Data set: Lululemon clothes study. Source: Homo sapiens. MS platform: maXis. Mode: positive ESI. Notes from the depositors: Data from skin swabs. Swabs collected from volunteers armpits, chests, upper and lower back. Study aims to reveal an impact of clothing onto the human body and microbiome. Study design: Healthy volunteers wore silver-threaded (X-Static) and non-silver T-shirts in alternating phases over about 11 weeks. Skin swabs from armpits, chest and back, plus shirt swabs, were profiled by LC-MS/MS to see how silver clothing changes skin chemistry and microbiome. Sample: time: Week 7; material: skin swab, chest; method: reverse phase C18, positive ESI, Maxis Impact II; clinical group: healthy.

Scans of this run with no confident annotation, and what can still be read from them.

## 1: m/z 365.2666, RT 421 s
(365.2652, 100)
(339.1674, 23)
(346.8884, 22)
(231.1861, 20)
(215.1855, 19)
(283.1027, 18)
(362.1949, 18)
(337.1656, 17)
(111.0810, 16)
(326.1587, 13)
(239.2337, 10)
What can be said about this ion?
Best ion formula, uncertain: C20H38NaO4+. This ion alone may not settle the call.

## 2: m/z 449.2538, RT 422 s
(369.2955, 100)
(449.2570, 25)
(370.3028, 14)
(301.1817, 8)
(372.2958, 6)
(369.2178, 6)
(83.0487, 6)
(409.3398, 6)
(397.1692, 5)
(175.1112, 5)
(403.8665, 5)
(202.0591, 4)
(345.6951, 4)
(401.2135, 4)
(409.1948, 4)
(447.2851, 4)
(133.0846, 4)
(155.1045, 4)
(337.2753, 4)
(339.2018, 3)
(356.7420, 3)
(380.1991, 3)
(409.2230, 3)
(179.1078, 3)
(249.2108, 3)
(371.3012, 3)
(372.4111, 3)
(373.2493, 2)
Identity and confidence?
[M+Na]+ of C20H42O7S; probably 2-[2-(2-tetradecoxyethoxy)ethoxy]ethyl hydrogen sulfate, CCCCCCCCCCCCCCOCCOCCOCCOS(=O)(=O)O or a near isomer. Class: Organic sulfuric acids and derivatives.
Possible structures for C20H42O7S [M+Na]+ (probability): 2-[2-(2-tetradecoxyethoxy)ethoxy]ethyl hydrogen sulfate, CCCCCCCCCCCCCCOCCOCCOCCOS(=O)(=O)O (0.73); other (0.27)
Peaks: 301.1817 C14H30NaO3S+; 369.2955 C20H42NaO4+ loss of SO3; 449.2570 precursor

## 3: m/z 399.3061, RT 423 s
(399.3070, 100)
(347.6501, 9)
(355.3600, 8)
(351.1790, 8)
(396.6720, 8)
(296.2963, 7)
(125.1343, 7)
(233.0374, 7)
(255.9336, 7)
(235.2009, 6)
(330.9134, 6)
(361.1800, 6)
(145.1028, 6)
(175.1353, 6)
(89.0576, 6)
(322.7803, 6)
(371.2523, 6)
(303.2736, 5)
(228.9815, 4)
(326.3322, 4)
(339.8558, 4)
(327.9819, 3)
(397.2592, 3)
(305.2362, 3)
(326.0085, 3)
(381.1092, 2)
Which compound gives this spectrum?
Best ion formula, uncertain: C21H44NaO5+. This ion alone may not settle the call.

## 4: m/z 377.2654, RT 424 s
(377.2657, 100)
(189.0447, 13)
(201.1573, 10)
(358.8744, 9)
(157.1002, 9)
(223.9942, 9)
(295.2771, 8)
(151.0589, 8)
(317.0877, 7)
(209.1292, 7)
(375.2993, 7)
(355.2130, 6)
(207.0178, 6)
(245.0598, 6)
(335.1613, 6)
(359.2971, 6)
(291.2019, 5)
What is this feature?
Best ion formula, uncertain: C21H38NaO4+. This ion alone may not settle the call.

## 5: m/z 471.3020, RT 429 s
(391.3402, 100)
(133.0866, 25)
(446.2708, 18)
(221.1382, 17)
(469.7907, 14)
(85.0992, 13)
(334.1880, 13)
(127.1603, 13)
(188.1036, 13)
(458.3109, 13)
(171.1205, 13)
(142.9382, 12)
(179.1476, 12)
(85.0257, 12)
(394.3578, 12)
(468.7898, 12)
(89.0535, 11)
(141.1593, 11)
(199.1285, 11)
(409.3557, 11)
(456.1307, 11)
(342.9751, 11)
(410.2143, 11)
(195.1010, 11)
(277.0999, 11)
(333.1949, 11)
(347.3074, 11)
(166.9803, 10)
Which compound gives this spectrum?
Best ion formula, uncertain: C22H47O8S+. A better scan would help confirm this.

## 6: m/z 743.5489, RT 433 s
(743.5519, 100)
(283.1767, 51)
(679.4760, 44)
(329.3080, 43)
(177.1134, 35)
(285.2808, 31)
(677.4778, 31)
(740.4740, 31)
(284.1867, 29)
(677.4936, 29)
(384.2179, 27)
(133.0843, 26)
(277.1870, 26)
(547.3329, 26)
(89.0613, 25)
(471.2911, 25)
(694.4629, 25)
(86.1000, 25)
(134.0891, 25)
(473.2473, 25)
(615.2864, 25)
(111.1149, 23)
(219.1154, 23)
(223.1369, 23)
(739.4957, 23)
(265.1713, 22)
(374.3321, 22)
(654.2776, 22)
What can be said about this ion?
Best ion formula, uncertain: C38H79O13+. A better scan would help confirm this. Much of the strong signal is not assigned to this ion.

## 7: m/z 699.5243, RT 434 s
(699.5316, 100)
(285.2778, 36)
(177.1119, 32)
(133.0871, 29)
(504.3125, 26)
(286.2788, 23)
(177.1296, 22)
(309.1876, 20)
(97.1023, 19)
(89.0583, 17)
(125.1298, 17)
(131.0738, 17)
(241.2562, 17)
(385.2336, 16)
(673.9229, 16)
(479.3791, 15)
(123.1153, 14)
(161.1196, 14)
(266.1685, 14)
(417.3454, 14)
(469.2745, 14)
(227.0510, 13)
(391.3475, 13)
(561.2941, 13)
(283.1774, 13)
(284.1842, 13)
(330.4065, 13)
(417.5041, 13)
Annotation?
Best ion formula, uncertain: C36H75O12+. A better scan would help confirm this.

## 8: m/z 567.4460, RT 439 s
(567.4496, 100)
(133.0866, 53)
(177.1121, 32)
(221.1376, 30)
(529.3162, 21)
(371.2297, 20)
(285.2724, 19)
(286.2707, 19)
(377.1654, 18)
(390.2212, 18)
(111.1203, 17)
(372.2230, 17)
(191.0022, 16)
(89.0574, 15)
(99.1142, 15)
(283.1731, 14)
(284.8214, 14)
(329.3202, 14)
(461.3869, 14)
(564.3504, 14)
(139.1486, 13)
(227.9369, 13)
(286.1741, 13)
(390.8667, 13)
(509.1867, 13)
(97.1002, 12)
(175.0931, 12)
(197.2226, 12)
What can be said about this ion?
Ion C30H63O9+, likely [M+H]+ of C30H62O9; structure open. Much of the strong signal is not assigned to this ion.
